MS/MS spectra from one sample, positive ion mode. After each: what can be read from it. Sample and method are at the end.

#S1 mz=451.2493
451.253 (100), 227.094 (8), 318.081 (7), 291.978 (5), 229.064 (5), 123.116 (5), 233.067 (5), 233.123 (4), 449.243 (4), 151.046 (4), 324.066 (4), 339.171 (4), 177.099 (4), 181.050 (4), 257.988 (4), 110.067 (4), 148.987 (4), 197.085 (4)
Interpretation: Best ion formula, uncertain: C19H40NaO10+. This ion alone may not settle the call. Observed at 2.6 min.

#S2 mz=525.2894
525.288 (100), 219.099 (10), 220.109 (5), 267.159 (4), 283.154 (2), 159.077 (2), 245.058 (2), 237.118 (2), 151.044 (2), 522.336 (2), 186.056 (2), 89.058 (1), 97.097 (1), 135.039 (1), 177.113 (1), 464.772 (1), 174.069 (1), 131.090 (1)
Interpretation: Best ion formula, uncertain: C22H46NaO12+. This ion alone may not settle the call. Observed at 2.6 min.

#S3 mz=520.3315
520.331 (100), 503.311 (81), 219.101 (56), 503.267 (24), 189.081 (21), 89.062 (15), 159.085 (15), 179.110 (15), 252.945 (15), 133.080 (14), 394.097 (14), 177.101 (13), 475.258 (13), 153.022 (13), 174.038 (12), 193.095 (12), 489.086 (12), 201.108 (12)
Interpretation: The ion is C22H50NO12+. A better scan would help confirm this. Observed at 2.6 min.

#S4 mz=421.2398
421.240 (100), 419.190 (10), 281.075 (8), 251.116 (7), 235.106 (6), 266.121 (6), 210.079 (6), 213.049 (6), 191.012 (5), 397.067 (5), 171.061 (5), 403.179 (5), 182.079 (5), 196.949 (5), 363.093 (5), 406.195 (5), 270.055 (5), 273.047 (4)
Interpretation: Best ion formula, uncertain: C18H38NaO9+. This ion alone may not settle the call. Observed at 2.7 min.

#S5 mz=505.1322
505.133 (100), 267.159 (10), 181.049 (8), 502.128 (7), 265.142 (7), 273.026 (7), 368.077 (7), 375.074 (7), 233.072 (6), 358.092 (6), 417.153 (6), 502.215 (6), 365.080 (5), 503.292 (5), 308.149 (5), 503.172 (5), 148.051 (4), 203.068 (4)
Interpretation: Best ion formula, uncertain: C22H26NaO12+. A better scan would help confirm this. Observed at 2.7 min.

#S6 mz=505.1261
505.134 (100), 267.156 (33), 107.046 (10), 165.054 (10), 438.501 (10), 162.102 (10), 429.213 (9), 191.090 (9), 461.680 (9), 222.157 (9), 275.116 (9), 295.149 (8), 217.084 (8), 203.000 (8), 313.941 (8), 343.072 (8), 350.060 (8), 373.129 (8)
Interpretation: Losses from the precursor: C6H10O5 to 343.072. Fragments with one fitting formula: 162.102 C9H12N3+. Observed at 2.8 min.

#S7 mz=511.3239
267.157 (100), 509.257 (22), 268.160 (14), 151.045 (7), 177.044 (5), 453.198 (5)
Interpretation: The ion is C26H48NaO8+. A better scan would help confirm this. Estimated probability 0.96. Observed at 2.8 min.
Fragment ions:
267.157 C13H24NaO4+

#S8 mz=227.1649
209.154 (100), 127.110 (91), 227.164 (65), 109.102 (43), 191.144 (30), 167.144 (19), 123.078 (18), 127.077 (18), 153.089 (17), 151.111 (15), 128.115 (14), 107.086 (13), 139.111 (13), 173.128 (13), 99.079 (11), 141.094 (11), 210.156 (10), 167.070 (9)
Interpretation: The ion is C13H23O3+. A better scan would help confirm this. Observed at 2.8 min.
